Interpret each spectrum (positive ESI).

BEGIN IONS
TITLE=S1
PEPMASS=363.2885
363.2883 999 C23H39O3+ precursor
123.0804 519 C8H11O+
179.1426 156 C12H19O+
69.0705 103 C5H9+
95.0860 91 C7H11+
81.0704 85 C6H9+
89.0602 78
151.0963 76
109.0650 74 C7H9O+
93.0702 68 C7H9+
END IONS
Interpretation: [M+H]+ of C23H38O3; a weak lead is methyl 11-(3,4-dimethyl-5-pentylfuran-2-yl)undec-10-enoate, CCCCCc1oc(C=CCCCCCCCCC(=O)OC)c(C)c1C or something close to it. Likely class: Fatty Acyls. Estimated probability 0.54. Energy setting: 27.5.
Possible structures for C23H38O3 [M+H]+ (probability): methyl 11-(3,4-dimethyl-5-pentylfuran-2-yl)undec-10-enoate, CCCCCc1oc(C=CCCCCCCCCC(=O)OC)c(C)c1C: 0.54; not listed: 0.46

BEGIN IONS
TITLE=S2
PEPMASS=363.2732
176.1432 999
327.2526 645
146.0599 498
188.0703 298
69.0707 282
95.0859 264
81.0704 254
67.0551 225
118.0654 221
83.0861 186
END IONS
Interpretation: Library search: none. Formula: undetermined. Precursor loses 2 H2O to 327.2526. Fragments with one fitting formula: 118.0654 C8H8N+, 95.0859 C7H11+, 83.0861 C6H11+, 81.0704 C6H9+. Energy setting: 27.5.

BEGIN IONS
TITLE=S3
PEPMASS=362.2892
300.2162 999 C16H30NO4+ loss of C3H10O
71.0498 236 C4H7O+
227.1638 210
254.2112 156
240.1954 148
81.0704 136 C6H9+
194.1901 128 C13H24N+
282.2059 120 C16H28NO3+ loss of C3H12O2
67.0549 115 C5H7+
55.0550 112 C4H7+
END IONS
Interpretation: Tentative composition C19H40NO5+. Estimated probability 0.81. Energy setting: 27.5.

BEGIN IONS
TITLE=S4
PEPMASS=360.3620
360.3621 999 C25H46N+ precursor
121.0887 114 C8H11N+•
134.0965 60 C9H12N+
148.1120 58 C10H14N+
316.2995 47 C22H38N+ loss of C3H8
190.1226 42
162.0912 35
146.0964 20
118.0653 19
176.1069 19
END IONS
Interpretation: Tentative composition C25H46N+. Estimated probability 0.78. Energy setting: 27.5.

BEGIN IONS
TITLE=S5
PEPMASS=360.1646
123.0441 999 C7H7O2+
163.0751 307 C10H11O2+
181.0858 119 C10H13O3+
85.0289 65 C4H5O2+
END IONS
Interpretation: [M+NH4]+ of C16H22O8; a weak lead is CC(=O)CCc1ccc(OC2OC(CO)C(O)C(O)C2O)c(O)c1 or something close to it. Estimated probability 0.51. Energy setting: 27.5.
Possible structures for C16H22O8 [M+NH4]+ (probability): Myzodendrone, CC(=O)CCc1ccc(O)c(OC2OC(CO)C(O)C(O)C2O)c1: 0.16; CC(=O)CCc1ccc(OC2OC(CO)C(O)C(O)C2O)c(O)c1: 0.08; not listed: 0.76

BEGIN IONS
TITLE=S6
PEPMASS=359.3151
57.0707 999 C4H9+
296.2945 866
341.3044 784 C21H41O3+ loss of H2O
71.0862 781 C5H11+
95.0860 648 C7H11+
81.0705 477 C6H9+
83.0860 429 C6H11+
85.1018 425 C6H13+
189.0545 403
97.1015 388 C7H13+
END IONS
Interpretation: Probably MG 18:0, C21H42O4, as [M+H]+. Estimated probability 0.71. Energy setting: 27.5.

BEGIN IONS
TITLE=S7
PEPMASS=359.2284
86.0969 999 C5H12N+
72.0815 495 C4H10N+
85.0289 186 C4H5O2+
84.0449 170 C4H6NO+
83.0609 149 C4H7N2+
197.0805 136 C10H13O4+
145.0493 131 C6H9O4+
151.0389 128 C8H7O3+
132.1019 120 C6H14NO2+
70.0658 116 C4H8N+
END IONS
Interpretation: Tentative composition C16H31N4O5+. Estimated probability 0.83. Energy setting: 27.5.
Possible structures for C16H30N4O5 [M+H]+ (probability): Gln-Ile-Val, CCC(C)C(NC(=O)C(N)CCC(N)=O)C(=O)NC(C(=O)O)C(C)C: 0.05; Gln-Val-Ile, CCC(C)C(NC(=O)C(NC(=O)C(N)CCC(N)=O)C(C)C)C(=O)O: 0.04; Gln-Leu-Val, CC(C)CC(NC(=O)C(N)CCC(N)=O)C(=O)NC(C(=O)O)C(C)C: 0.03; not listed: 0.88

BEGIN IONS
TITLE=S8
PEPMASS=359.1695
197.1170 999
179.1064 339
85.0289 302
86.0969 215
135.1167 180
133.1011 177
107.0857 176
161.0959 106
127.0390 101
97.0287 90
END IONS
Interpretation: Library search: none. Formula: undetermined. Precursor loses C6H10O5 to 197.1170, C6H12O6 to 179.1064. Fragments with one fitting formula: 135.1167 C10H15+, 133.1011 C10H13+, 127.0390 C6H7O3+, 107.0857 C8H11+, 97.0287 C5H5O2+, 86.0969 C5H12N+, 85.0289 C4H5O2+. Energy setting: 27.5.

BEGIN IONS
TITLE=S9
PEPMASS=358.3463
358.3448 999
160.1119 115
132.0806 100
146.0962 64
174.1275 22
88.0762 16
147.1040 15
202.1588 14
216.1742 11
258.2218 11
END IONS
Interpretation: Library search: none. Formula candidates: C25H44N+ 0.87. Assuming C25H44N+: fragment formulas: 258.2218 C18H28N+, 216.1742 C15H22N+, 202.1588 C14H20N+, 174.1275 C12H16N+, 160.1119 C11H14N+, 146.0962 C10H12N+, 132.0806 C9H10N+. Energy setting: 27.5.

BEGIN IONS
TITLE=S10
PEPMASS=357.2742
313.2480 999 C17H33N2O3+ loss of C2H4O
84.0449 482 C4H6NO+
130.0499 443 C5H8NO3+
114.0551 426 C5H8NO2+
142.0498 386 C6H8NO3+
296.2216 272 C17H30NO3+ loss of C2H7NO
357.2752 104 C19H37N2O4+ precursor
111.0556 101 C5H7N2O+
68.0502 93 C4H6N+
69.0706 92 C5H9+
END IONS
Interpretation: Ion C19H37N2O4+, likely [M+H]+ of C19H36N2O4; structure open. Estimated probability 0.84. Energy setting: 27.5.

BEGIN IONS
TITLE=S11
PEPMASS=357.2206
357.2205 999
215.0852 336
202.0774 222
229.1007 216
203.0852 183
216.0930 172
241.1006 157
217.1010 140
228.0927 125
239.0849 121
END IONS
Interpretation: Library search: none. Formula candidates: C18H33N2O3S+ 0.37. Energy setting: 27.5.

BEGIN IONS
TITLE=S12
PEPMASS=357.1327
137.0596 999 C8H9O2+
307.0960 790 C19H15O4+ loss of CH6O2
321.1117 573 C20H17O4+ loss of 2 H2O
339.1223 409 C20H19O5+ loss of H2O
289.0854 386 C19H13O3+ loss of CH8O3
165.0544 321 C9H9O3+
327.1223 264 C19H19O5+ loss of CH2O
247.0753 232 C17H11O2+
261.0898 226
277.0849 223
END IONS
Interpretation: Ion C20H21O6+, likely [M+H]+ of C20H20O6; structure open. Estimated probability 0.81. Energy setting: 27.5.
Possible structures for C20H20O6 [M+H]+ (probability): Balanophonin, COc1cc(C2Oc3c(OC)cc(C=CC=O)cc3C2CO)ccc1O: 0.43; COc1cc2c(cc1O)-c1c(OC)cc(C=CC=O)cc1C(CO)C2O: 0.04; not listed: 0.53

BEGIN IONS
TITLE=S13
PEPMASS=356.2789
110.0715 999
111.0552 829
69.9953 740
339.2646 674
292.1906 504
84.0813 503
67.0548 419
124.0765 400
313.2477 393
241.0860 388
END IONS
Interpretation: Tentative composition C20H38NO4+. Energy setting: 27.5.

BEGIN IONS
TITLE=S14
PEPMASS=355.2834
81.0704 999 C6H9+
95.0859 816 C7H11+
67.0549 775 C5H7+
263.2365 585 C18H31O+ loss of C3H8O3
245.2260 515 C18H29+
109.1013 430 C8H13+
337.2729 410 C21H37O3+ loss of H2O
69.0705 356 C5H9+
55.0550 291 C4H7+
83.0861 277 C6H11+
END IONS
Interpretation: Ion C21H39O4+, likely [M+H]+ of C21H38O4; structure open. Estimated probability 0.97. Energy setting: 27.5.

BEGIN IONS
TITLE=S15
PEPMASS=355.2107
81.0704 999 C6H9+
171.1014 980 C9H15O3+
111.0807 845 C7H11O+
57.0707 638 C4H9+
67.0548 598 C5H7+
153.0909 532 C9H13O2+
95.0859 528 C7H11+
127.0754 457 C7H11O2+
109.0649 449 C7H9O+
79.0548 403 C6H7+
END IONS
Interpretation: Ion C19H31O6+, likely [M+H]+ of C19H30O6; structure open. Estimated probability 0.89. Energy setting: 27.5.

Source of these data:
Study organism: Coriandrum sativum
Mass spectrometer: Q Exactive
Title: Reference metabolome of Coriandrum sativum, several tissues, redundant spectra removed
